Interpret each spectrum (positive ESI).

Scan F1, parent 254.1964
87.044 24 C4H7O2+
89.060 56 C4H9O2+
93.070 8 C7H9+
100.076 8
103.039 7 C4H7O3+
103.075 38 C5H11O2+
117.055 6 C5H9O3+
119.086 6 C9H11+
133.086 20 C6H13O3+
147.101 6
150.091 6
151.097 100 C6H15O4+
154.123 10 C9H16NO+
162.091 7
164.107 6
176.070 13
180.102 8
180.138 8
190.086 11
192.101 10
194.081 15
194.154 6
204.029 6
208.097 23
208.133 9
209.139 69 C9H21O5+
210.114 7
218.081 10
218.116 7
222.040 18
222.076 24
226.107 9
236.056 14
236.092 44
236.128 24
236.165 22
-> Ion C11H28NO5+, likely [M+NH4]+ of C11H24O5; structure open. Retention 166 s.

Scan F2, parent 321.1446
87.044 12 C4H7O2+
89.060 14 C4H9O2+
111.044 12 C6H7O2+
124.076 9 C7H10NO+
145.101 9 C11H13+
159.081 9 C11H11O+
173.096 11 C12H13O+
187.111 7 C13H15O+
188.108 8 C12H14NO+
189.091 11 C12H13O2+
213.090 9
216.102 10 C13H14NO2+
231.103 11 C14H15O3+
232.098 9 C13H14NO3+
233.131 8
234.114 9 C13H16NO3+
241.085 9
244.097 15 C14H14NO3+
245.092 9 C13H13N2O3+
246.077 9 C13H12NO4+
259.100 18
260.092 14 C14H14NO4+
261.124 17 C14H17N2O3+
263.102 14
273.088 12 C14H13N2O4+
277.117 31
278.103 9 C14H16NO5+
279.135 9 C14H19N2O4+
287.103 40 C15H15N2O4+
287.134 8
288.087 12
291.098 55 C14H15N2O5+
291.134 8 C15H19N2O4+
305.113 100 C15H17N2O5+
305.149 37
306.098 20
-> Ion formula probably C16H21N2O5+. A better scan would help confirm this. Retention 172 s.

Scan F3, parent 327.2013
87.044 6 C4H7O2+
89.060 100 C4H9O2+
124.076 8
133.086 54 C6H13O3+
147.080 5 C10H11O+
154.086 5
163.075 5 C10H11O2+
173.096 7 C12H13O+
175.075 6 C11H11O2+
177.091 4 C11H13O2+
177.112 11 C8H17O4+
180.102 5
189.091 6
193.065 5
203.069 5
217.085 8
219.101 4
221.079 5
235.098 5
245.080 6
245.117 5
263.094 9
264.122 5
281.107 6
284.178 5
291.090 7
291.130 5
292.119 5
295.093 5
295.129 4
307.133 11
309.106 16
309.144 13
310.093 4
310.130 8
327.199 24 C14H31O8+ precursor
-> [M+H]+ of C14H30O8; a weak lead is heptaethylene glycol, OCCOCCOCCOCCOCCOCCOCCO or something close to it. Retention 172 s.
Candidates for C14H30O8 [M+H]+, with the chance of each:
  heptaethylene glycol, OCCOCCOCCOCCOCCOCCOCCO: 0.14
  other: 0.86

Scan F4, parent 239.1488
89.060 100 C4H9O2+
107.070 4
133.086 39 C6H13O3+
147.081 4
151.097 3
153.066 4
179.069 3
193.084 4
221.132 6
-> [M+H]+ of C10H22O6; a weak lead is pentaethylene glycol, OCCOCCOCCOCCOCCO or something close to it. Class: Organooxygen compounds. Retention 173 s.
Candidates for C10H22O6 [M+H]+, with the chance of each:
  pentaethylene glycol, OCCOCCOCCOCCOCCO: 0.43
  other: 0.57

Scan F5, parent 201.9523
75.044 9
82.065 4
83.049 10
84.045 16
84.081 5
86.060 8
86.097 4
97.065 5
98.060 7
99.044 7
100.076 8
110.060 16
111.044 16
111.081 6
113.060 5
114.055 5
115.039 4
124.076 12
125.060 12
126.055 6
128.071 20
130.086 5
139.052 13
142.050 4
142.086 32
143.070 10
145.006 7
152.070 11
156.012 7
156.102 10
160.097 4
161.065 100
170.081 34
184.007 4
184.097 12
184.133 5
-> Formula: undetermined. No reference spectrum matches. Retention 173 s.

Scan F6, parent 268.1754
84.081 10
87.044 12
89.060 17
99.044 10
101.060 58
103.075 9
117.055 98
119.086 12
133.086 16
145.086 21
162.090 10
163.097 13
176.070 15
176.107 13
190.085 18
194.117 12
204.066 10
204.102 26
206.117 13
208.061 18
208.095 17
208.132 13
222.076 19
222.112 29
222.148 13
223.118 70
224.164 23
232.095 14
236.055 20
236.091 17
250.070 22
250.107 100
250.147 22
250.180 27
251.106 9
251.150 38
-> Ion C11H26NO6+, likely [M+NH4]+ of C11H22O6; structure open. Retention 174 s.

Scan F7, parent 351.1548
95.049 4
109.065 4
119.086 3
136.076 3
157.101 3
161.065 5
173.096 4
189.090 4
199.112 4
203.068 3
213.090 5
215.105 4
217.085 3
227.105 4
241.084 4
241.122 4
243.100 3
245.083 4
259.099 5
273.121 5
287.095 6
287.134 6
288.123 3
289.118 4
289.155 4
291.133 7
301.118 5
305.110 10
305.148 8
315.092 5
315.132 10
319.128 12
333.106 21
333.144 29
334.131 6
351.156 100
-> Ion formula probably C17H23N2O6+. A better scan would help confirm this. Retention 175 s.

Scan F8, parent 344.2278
89.060 100 C4H9O2+
107.070 3
133.086 66 C6H13O3+
177.112 22 C8H17O4+
195.123 5 C8H19O5+
239.149 5 C10H23O6+
283.175 75 C12H27O7+
-> Tentatively heptaethylene glycol, OCCOCCOCCOCCOCCOCCOCCO (C14H30O8, [M+NH4]+). Class: Organooxygen compounds. Retention 175 s.
Candidates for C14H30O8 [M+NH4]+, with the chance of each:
  heptaethylene glycol, OCCOCCOCCOCCOCCOCCOCCO: 0.54
  other: 0.46

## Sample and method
Source given for the study: environmental samples
Instrument: Q Exactive
This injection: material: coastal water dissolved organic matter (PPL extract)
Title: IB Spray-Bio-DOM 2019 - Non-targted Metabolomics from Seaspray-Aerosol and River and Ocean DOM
